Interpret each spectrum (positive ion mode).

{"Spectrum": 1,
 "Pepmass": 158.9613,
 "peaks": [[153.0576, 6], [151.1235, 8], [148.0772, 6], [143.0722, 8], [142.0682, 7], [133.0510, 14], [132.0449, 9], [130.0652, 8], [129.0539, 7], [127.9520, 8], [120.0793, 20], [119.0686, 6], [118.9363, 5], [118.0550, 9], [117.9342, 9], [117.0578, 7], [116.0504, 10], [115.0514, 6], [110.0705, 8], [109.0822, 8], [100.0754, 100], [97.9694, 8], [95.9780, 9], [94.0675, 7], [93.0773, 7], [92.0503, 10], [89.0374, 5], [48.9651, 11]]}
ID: Unknown. Elutes at 0.5 min.

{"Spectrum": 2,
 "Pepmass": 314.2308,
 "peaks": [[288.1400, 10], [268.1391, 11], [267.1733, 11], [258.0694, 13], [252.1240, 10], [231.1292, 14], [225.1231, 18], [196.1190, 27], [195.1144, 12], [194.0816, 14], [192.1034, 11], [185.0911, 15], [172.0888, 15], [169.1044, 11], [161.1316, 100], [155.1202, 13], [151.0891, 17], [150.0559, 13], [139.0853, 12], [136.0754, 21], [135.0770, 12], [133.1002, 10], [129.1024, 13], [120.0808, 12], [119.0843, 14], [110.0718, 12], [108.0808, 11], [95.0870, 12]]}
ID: By mass alone: 108.0808 C7H10N+. Elutes at 0.9 min.

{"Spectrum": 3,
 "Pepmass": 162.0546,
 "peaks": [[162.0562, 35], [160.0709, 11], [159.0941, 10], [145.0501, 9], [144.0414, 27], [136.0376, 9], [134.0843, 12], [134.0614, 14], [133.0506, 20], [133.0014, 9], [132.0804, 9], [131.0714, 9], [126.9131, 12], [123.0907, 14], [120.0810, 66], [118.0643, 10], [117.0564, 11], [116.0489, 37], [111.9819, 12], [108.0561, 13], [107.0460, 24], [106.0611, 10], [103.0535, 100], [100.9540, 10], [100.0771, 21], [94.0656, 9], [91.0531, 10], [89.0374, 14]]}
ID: The ion is C9H8NO2+. Elutes at 0.5 min.

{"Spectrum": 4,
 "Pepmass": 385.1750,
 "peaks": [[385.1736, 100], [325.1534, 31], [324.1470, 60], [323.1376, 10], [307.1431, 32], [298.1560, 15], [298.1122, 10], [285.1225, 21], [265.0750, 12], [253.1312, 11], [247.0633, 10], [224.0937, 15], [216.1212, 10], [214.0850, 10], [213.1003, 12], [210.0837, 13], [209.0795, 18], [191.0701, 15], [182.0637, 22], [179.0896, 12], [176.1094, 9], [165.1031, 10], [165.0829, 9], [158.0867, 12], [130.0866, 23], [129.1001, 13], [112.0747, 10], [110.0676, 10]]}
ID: Best ion formula, uncertain: C21H25N2O5+. Elutes at 2.8 min.
Peaks:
112.0747: C6H10NO+
130.0866: C6H12NO2+
191.0701: C11H11O3+
209.0795: C11H13O4+
214.0850: C13H12NO2+
224.0937: C14H12N2O+•
253.1312: C13H19NO4+•
285.1225: C16H17N2O3+
298.1560: C19H22O3+•
307.1431: C19H19N2O2+
323.1376: C19H19N2O3+
324.1470: C19H20N2O3+•
325.1534: C19H21N2O3+
385.1736: C21H25N2O5+ precursor

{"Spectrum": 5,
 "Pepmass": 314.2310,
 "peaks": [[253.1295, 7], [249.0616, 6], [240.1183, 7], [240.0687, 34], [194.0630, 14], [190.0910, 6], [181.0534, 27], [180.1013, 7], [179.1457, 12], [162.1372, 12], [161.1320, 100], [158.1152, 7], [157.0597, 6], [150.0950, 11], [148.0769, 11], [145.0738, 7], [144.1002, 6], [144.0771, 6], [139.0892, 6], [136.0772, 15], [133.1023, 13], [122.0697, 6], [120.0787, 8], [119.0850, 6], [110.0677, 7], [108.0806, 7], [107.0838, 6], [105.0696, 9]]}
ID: By mass alone: 108.0806 C7H10N+, 105.0696 C8H9+. Elutes at 3.1 min.

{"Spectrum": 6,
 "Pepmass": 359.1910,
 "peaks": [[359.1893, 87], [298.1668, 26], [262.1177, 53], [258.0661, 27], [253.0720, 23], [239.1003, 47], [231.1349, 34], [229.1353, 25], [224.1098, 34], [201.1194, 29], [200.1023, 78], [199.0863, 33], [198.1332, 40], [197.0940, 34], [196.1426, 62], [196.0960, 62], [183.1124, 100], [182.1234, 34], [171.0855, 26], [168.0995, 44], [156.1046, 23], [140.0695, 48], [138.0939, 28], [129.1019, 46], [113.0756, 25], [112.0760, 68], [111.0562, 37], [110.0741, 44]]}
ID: By mass alone: 129.1019 C6H13N2O+, 112.0760 C6H10NO+. Elutes at 2.4 min.

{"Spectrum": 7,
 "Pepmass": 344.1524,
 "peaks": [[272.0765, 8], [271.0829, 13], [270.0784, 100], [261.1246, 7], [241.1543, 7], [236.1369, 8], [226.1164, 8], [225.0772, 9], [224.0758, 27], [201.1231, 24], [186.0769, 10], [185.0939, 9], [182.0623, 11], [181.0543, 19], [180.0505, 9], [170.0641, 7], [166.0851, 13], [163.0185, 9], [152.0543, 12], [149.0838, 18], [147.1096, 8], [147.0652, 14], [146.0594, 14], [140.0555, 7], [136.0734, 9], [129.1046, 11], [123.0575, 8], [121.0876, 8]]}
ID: Unknown. Elutes at 2.8 min.

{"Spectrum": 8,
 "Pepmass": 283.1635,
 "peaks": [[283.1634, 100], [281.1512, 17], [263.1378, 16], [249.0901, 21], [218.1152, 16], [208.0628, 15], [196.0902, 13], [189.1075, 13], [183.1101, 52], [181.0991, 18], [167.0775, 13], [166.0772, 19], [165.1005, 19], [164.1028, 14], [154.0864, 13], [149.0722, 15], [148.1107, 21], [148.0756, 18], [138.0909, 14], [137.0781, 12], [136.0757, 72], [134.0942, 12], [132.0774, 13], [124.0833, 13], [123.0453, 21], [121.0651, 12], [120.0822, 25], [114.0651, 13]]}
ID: By mass alone: 154.0864 C8H12NO2+, 138.0909 C8H12NO+, 136.0757 C8H10NO+. Elutes at 0.7 min.

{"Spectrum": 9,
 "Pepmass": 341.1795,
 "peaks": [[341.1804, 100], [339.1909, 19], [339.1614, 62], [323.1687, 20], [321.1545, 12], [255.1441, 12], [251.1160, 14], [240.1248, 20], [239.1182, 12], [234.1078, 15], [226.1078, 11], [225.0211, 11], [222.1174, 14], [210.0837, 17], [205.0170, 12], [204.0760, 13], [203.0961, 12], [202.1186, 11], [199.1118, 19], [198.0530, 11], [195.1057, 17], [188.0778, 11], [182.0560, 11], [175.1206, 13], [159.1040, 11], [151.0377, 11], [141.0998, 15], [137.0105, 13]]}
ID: Neutral losses: H2O to 323.1687. Elutes at 1.7 min.

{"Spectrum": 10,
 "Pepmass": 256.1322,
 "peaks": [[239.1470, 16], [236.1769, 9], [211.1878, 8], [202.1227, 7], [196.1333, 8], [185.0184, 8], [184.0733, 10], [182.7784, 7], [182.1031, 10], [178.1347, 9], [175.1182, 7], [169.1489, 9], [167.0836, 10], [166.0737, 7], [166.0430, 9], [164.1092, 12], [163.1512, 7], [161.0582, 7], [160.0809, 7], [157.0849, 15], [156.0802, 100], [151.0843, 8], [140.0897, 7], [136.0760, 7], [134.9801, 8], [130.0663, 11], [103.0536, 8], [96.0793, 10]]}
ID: Best ion formula, uncertain: C16H18NO2+. A better scan would help confirm this. Elutes at 3.1 min.
Peaks:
103.0536: C8H7+
136.0760: C8H10NO+
156.0802: C11H10N+
202.1227: C13H16NO+

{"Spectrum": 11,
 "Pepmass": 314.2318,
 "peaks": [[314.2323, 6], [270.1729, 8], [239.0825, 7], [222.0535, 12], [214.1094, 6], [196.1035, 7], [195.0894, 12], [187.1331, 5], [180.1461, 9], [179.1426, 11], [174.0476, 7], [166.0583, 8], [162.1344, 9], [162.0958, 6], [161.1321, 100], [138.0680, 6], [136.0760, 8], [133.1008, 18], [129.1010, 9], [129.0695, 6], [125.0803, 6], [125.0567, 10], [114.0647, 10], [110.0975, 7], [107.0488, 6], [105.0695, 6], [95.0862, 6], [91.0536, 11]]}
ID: Best ion formula, uncertain: C17H32NO4+. Elutes at 2.5 min.
Peaks:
91.0536: C7H7+
95.0862: C7H11+
105.0695: C8H9+
107.0488: C7H7O+
129.0695: C10H9+
133.1008: C10H13+
136.0760: C8H10NO+
161.1321: C12H17+
179.1426: C12H19O+
187.1331: C10H19O3+
314.2323: C17H32NO4+ precursor

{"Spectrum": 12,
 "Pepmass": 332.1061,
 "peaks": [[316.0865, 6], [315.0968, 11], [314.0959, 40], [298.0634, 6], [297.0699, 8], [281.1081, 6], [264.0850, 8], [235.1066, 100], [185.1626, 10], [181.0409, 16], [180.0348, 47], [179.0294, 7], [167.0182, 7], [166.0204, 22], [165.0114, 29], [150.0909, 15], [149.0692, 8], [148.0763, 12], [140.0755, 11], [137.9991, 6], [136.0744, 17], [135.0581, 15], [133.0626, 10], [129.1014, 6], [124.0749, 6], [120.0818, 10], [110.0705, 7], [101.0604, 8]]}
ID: Best ion formula, uncertain: C16H18N3O3S+. Elutes at 3.1 min.
Peaks:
101.0604: C5H9O2+
110.0705: C5H8N3+
124.0749: C7H10NO+
129.1014: C6H13N2O+
133.0626: C7H7N3+•
135.0581: C4H11N2OS+
136.0744: C8H10NO+
148.0763: C9H10NO+
150.0909: C9H12NO+
165.0114: C7H5N2OS+
180.0348: C8H8N2OS+•
235.1066: C12H15N2O3+
298.0634: C15H12N3O2S+
314.0959: C16H16N3O2S+
Chance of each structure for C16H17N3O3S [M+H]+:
COc1c(C)cnc(CS(=O)c2nc3ccc(O)cc3[nH]2)c1C (10%)
COc1ccc2nc(N=NC3=C(O)CC(C)(C)CC3=O)sc2c1 (4%)
something else (86%)

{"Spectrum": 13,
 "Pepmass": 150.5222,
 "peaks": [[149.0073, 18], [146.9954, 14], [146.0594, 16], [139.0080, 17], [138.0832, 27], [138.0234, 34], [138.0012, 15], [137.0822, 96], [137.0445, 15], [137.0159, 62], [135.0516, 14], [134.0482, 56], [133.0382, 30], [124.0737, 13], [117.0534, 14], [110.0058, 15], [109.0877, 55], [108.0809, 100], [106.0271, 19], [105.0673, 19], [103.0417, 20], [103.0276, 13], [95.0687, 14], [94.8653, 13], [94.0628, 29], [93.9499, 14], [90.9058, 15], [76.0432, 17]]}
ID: No annotation. Elutes at 2.0 min.

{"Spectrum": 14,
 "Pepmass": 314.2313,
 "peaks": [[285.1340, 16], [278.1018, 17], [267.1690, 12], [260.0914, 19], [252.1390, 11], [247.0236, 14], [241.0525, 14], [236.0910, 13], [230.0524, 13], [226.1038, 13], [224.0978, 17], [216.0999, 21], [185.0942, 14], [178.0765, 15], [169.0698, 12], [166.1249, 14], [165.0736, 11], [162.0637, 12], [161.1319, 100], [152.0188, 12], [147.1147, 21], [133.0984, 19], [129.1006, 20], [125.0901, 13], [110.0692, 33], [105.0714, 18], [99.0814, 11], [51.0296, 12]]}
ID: Best ion formula, uncertain: C17H32NO4+. A better scan would help confirm this. Some main peaks are unassigned, so the spectrum may be mixed. Elutes at 1.8 min.

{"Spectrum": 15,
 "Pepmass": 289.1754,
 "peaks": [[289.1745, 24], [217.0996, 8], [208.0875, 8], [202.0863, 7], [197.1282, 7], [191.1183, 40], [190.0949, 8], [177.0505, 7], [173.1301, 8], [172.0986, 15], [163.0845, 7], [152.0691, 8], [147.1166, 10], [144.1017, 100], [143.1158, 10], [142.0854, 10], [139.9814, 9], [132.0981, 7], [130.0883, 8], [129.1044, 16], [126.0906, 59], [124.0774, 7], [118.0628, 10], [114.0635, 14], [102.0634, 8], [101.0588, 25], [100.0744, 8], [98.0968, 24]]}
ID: Best ion formula, uncertain: C13H25N2O5+. Elutes at 0.6 min.
Peaks:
98.0968: C6H12N+
101.0588: C5H9O2+
126.0906: C7H12NO+
142.0854: C7H12NO2+
144.1017: C7H14NO2+
147.1166: C11H15+
172.0986: C11H12N2+•
177.0505: C5H9N2O5+
191.1183: C11H15N2O+
197.1282: C10H17N2O2+
289.1745: C13H25N2O5+ precursor

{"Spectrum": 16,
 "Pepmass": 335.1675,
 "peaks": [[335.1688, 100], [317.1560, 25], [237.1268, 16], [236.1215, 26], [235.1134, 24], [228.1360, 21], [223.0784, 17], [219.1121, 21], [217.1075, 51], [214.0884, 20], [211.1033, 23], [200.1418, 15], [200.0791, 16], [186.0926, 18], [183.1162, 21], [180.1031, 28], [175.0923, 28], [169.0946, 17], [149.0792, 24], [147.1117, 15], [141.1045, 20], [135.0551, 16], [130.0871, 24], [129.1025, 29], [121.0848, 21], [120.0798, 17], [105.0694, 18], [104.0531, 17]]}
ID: Neutral losses: H2O to 317.1560. By mass alone: 129.1025 C6H13N2O+, 120.0798 C8H10N+, 105.0694 C8H9+. Elutes at 2.9 min.

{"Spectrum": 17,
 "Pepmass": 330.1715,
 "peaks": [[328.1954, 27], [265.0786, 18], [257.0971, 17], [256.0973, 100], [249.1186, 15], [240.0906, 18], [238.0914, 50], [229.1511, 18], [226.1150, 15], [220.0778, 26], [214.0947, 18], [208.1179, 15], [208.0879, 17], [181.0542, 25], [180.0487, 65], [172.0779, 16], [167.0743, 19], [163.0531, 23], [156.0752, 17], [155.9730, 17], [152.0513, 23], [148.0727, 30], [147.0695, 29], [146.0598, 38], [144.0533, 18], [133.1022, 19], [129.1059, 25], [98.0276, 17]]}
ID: Not annotated. Elutes at 2.7 min.

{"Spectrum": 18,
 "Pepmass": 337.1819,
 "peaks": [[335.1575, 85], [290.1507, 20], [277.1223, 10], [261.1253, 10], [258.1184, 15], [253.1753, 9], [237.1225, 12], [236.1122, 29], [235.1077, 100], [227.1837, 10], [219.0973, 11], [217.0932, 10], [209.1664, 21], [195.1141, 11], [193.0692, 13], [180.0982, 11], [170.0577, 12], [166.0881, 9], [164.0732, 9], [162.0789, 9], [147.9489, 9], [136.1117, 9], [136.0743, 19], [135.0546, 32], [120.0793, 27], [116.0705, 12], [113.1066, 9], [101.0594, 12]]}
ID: By mass alone: 136.1117 C9H14N+, 116.0705 C5H10NO2+, 113.1066 C6H13N2+, 101.0594 C5H9O2+. Elutes at 3.0 min.

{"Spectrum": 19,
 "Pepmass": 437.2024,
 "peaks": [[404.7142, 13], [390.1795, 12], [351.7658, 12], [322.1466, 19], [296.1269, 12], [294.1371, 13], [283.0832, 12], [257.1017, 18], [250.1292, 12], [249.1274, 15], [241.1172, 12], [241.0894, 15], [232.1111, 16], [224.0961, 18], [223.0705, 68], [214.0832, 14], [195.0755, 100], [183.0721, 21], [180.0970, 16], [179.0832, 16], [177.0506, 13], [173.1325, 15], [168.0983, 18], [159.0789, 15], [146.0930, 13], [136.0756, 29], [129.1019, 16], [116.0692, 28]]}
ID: By mass alone: 173.1325 C13H17+, 136.0756 C8H10NO+, 129.1019 C6H13N2O+. Elutes at 2.7 min.

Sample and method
Listed for the study as a whole: Homo sapiens, Rattus norvegicus
MS platform: maXis
Preparation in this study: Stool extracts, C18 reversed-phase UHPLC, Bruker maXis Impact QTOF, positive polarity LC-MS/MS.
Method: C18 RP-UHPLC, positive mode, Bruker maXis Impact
Material: stool
Title: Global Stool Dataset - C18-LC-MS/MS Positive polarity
